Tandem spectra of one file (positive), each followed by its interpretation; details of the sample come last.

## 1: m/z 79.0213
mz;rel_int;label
61.011;0.21;C2H5S+
62.019;0.05;
63.998;0.62;
79.021;1.00;C2H7OS+ precursor
Annotation: [M+H]+ of C2H6OS: Dimethyl sulfoxide, C[S+](C)[O-]. Retention 13.5 min.
Structure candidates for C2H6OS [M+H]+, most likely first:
0.90 Dimethyl sulfoxide, C[S+](C)[O-]
0.10 other

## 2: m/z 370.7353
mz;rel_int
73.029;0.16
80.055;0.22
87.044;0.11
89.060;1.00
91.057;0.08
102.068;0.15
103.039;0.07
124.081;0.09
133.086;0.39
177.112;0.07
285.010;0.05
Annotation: Low-mass fragments fit 133.086 C6H13O3+, 103.039 C4H7O3+, 89.060 C4H9O2+, 87.044 C4H7O2+, 73.029 C3H5O2+. Commonly read as 133.086 (polyethylene glycol unit), 89.060 (polyethylene glycol unit), though other structures fit. Retention 13.6 min.

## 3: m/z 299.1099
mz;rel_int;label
127.037;0.07;C4H8NaO3+
195.063;0.43;C8H12NaO4+
197.096;0.03;
211.112;0.04;
213.074;0.70;C8H14NaO5+
225.128;0.03;
239.107;0.04;
239.143;0.06;
253.086;0.09;
253.123;0.06;
253.158;0.07;
257.154;0.03;
263.143;0.03;
271.102;0.03;
271.170;0.04;
281.117;0.05;
281.153;0.08;
299.110;1.00;C12H20NaO7+ precursor
Annotation: Tentative composition C12H20NaO7+. A better scan would help confirm this. Retention 13.7 min.

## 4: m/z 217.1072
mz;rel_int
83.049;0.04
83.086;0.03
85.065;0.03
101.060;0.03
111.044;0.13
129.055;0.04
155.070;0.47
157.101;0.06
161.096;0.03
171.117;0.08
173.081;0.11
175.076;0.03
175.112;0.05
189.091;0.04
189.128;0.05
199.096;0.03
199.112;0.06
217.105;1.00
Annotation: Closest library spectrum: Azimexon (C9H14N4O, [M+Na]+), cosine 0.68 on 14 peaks; too weak to name it. Ranked ion formulas (unconfirmed): C10H17O5+ (52% of fragment height). The first would be C10H16O5 as [M+H]+. Under C10H17O5+: main product ions: 199.096 C10H15O4+, 173.081 C8H13O4+, 155.070 C8H11O3+, 129.055 C6H9O3+, 111.044 C6H7O2+, 101.060 C5H9O2+, 85.065 C5H9O+, 83.086 C6H11+, 83.049 C5H7O+. Retention 13.7 min.

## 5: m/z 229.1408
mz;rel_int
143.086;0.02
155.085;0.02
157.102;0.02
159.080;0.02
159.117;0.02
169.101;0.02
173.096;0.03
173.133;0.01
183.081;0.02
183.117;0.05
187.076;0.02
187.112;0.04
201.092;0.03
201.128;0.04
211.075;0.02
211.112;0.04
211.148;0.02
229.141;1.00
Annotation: Not annotated. Retention 13.6 min.

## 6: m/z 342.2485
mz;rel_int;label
59.049;0.21;C3H7O+
83.086;0.21;C6H11+
89.060;0.58;C4H9O2+
103.075;0.14;C5H11O2+
107.086;0.11;C8H11+
126.092;1.00;
133.086;0.82;C6H13O3+
213.094;0.12;
243.111;0.14;
257.165;0.12;
261.150;0.11;
282.206;0.15;
289.144;0.15;
307.153;0.14;
324.125;0.25;
324.161;0.28;
324.253;0.10;
342.246;0.67;C15H36NO7+ precursor
Annotation: Tentative composition C15H36NO7+. A better scan would help confirm this. Retention 13.5 min.

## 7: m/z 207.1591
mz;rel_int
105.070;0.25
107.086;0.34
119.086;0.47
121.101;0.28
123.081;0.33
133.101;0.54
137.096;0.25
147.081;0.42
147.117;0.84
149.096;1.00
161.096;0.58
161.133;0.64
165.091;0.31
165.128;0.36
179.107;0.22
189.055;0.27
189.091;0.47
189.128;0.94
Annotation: Tentative composition C10H23O4+. A better scan would help confirm this. Retention 13.7 min.

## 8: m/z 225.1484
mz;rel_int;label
99.044;0.63;C5H7O2+
109.065;0.59;C7H9O+
119.086;0.46;C9H11+
123.081;0.69;C8H11O+
137.096;0.47;C9H13O+
141.091;0.82;C8H13O2+
149.097;0.52;C10H13O+
151.076;0.76;C9H11O2+
161.097;0.45;C11H13O+
165.091;0.66;C10H13O2+
169.102;0.44;
179.107;0.55;C11H15O2+
181.134;0.89;
183.117;0.46;
197.096;0.70;
207.102;0.74;
207.138;0.97;C13H19O2+
225.149;1.00;C13H21O3+ precursor
Annotation: Likely formula C13H20O3 ([M+H]+, ion C13H21O3+). Retention 13.7 min.

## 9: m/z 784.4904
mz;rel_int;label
87.044;0.21;C4H7O2+
89.060;1.00;C4H9O2+ from *CCOCCO
131.071;0.04;C6H11O3+
133.086;0.46;C6H13O3+ from *CCOCCOCCO
177.112;0.06;C8H17O4+ from *CCOCCOCCOCCO
Annotation: [M+NH4]+ of C34H70O18, probably HO-PEG17-OH, OCCOCCOCCOCCOCCOCCOCCOCCOCCOCCOCCOCCOCCOCCOCCOCCOCCO. Retention 13.7 min.
Structure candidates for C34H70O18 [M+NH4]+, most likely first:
0.87 HO-PEG17-OH, OCCOCCOCCOCCOCCOCCOCCOCCOCCOCCOCCOCCOCCOCCOCCOCCOCCO
0.13 other

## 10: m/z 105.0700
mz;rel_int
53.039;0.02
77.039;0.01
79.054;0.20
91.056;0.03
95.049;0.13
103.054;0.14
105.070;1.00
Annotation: Ion formula C8H9+; adduct and structure open. Retention 13.7 min.

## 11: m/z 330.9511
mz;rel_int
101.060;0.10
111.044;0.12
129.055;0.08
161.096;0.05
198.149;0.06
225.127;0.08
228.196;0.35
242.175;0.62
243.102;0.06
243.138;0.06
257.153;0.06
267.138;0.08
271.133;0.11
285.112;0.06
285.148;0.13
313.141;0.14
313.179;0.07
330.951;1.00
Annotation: Ion formula C8H11Cl3NaO6+; adduct and structure open. This ion alone may not settle the call. Retention 13.6 min.

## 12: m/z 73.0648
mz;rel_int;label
55.055;1.00;C4H7+
73.065;0.69;C4H9O+ precursor
Annotation: Likely formula C4H8O ([M+H]+, ion C4H9O+). Class: Organooxygen compounds. Retention 13.6 min.
Structure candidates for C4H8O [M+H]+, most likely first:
0.47 Butanone, CCC(C)=O
0.11 2-methylpropanal, CC(C)C=O
0.42 other

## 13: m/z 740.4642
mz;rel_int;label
87.044;0.18;C4H7O2+
89.060;1.00;C4H9O2+ from *CCOCCO
131.070;0.04;C6H11O3+
133.086;0.44;C6H13O3+ from *CCOCCOCCO
177.112;0.07;C8H17O4+ from *CCOCCOCCOCCO
Annotation: [M+NH4]+ of C32H66O17, probably HO-PEG16-OH, OCCOCCOCCOCCOCCOCCOCCOCCOCCOCCOCCOCCOCCOCCOCCOCCO. Class: Organooxygen compounds. Retention 13.6 min.
Structure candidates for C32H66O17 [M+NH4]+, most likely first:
0.84 HO-PEG16-OH, OCCOCCOCCOCCOCCOCCOCCOCCOCCOCCOCCOCCOCCOCCOCCOCCO
0.16 other

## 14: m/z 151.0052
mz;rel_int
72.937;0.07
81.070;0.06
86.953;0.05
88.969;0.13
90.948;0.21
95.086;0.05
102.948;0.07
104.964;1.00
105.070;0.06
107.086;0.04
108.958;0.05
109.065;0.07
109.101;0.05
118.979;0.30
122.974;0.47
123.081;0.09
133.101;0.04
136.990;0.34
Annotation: Likely inorganic or metal-containing ion. Retention 13.6 min.

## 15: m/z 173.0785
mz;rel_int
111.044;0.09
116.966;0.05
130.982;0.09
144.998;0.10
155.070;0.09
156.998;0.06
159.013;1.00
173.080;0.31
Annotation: Tentative composition C6H14NaO4+. This ion alone may not settle the call. Much of the strong signal is not assigned to this ion. Retention 13.7 min.

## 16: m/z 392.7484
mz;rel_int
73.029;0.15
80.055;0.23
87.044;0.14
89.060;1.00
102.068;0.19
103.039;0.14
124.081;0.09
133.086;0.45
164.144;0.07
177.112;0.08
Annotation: Low-mass fragments fit 164.144 C11H18N+, 133.086 C6H13O3+, 103.039 C4H7O3+, 89.060 C4H9O2+, 87.044 C4H7O2+, 73.029 C3H5O2+. Commonly read as 133.086 (polyethylene glycol unit), 89.060 (polyethylene glycol unit), though other structures fit. Retention 13.7 min.

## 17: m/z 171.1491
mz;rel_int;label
72.045;0.24;C3H6NO+
83.086;0.06;C6H11+
89.071;0.52;C3H9N2O+
128.987;0.03;
129.070;0.03;
143.002;0.03;
143.086;0.10;
153.091;0.02;
155.003;0.02;
156.094;0.07;
157.018;0.37;
171.149;1.00;C9H19N2O+ precursor
Annotation: [M+H]+ of C9H18N2O; a weak lead is 3-Cyclohexyl-1,1-dimethylurea, CN(C)C(=O)NC1CCCCC1 or something close to it. Retention 13.6 min.
Structure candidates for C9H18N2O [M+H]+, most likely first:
0.29 3-Cyclohexyl-1,1-dimethylurea, CN(C)C(=O)NC1CCCCC1
0.71 other

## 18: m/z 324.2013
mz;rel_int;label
59.049;0.54;C3H7O+
97.065;0.07;C6H9O+
115.076;0.43;C6H11O2+
117.055;1.00;C5H9O3+
124.112;0.16;
208.212;0.06;
306.171;0.06;
306.206;0.05;
Annotation: Likely formula C14H26O7 ([M+NH4]+, ion C14H30NO7+). Retention 13.7 min.

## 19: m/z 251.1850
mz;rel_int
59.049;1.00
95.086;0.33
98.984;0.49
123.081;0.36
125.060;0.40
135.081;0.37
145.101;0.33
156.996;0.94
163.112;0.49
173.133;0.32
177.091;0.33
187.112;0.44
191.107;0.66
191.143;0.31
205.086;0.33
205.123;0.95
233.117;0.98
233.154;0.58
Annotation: Tentative composition C12H27O5+. Retention 13.6 min.

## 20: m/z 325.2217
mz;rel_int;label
57.034;0.11;C3H5O+
59.049;0.40;C3H7O+
87.044;0.11;C4H7O2+
89.060;1.00;C4H9O2+
99.044;0.13;C5H7O2+
101.060;0.07;C5H9O2+
103.076;0.12;C5H11O2+
133.086;0.84;C6H13O3+
159.081;0.08;C11H11O+
197.081;0.12;
219.102;0.07;
243.139;0.13;
247.097;0.12;
261.112;0.16;
275.092;0.10;
279.139;0.11;
307.117;0.13;
307.135;0.09;
Annotation: Likely formula C15H32O7 ([M+H]+, ion C15H33O7+). Retention 13.5 min.

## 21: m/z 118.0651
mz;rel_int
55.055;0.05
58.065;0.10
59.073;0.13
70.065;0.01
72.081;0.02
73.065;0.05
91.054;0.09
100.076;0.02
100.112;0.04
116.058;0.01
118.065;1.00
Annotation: Ion formula C8H8N+; adduct and structure open. Retention 13.7 min.

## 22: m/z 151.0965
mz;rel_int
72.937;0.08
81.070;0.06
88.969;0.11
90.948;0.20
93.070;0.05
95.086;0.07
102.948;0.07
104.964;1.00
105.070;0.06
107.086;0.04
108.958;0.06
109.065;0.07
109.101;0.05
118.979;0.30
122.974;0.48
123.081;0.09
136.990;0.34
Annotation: Likely formula C6H14O4 ([M+H]+, ion C6H15O4+). Much of the strong signal is not assigned to this ion. Retention 13.7 min.

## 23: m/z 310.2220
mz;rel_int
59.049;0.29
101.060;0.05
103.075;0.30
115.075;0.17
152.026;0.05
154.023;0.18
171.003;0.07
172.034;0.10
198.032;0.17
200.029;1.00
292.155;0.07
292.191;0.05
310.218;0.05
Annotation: Likely formula C14H28O6 ([M+NH4]+, ion C14H32NO6+). Retention 13.6 min.

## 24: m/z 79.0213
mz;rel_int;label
61.011;0.22;C2H5S+
62.019;0.05;
63.998;0.63;
79.021;1.00;C2H7OS+ precursor
Annotation: [M+H]+ of C2H6OS: Dimethyl sulfoxide, C[S+](C)[O-]. Retention 13.7 min.
Structure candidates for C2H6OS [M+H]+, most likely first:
0.90 Dimethyl sulfoxide, C[S+](C)[O-]
0.10 other

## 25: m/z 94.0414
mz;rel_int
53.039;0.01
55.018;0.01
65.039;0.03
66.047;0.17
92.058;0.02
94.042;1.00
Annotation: Precursor loses CO to 66.047. Low-mass fragments fit 65.039 C5H5+, 53.039 C4H5+. Retention 13.7 min.

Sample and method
Mass spectrometer: Q Exactive HF
This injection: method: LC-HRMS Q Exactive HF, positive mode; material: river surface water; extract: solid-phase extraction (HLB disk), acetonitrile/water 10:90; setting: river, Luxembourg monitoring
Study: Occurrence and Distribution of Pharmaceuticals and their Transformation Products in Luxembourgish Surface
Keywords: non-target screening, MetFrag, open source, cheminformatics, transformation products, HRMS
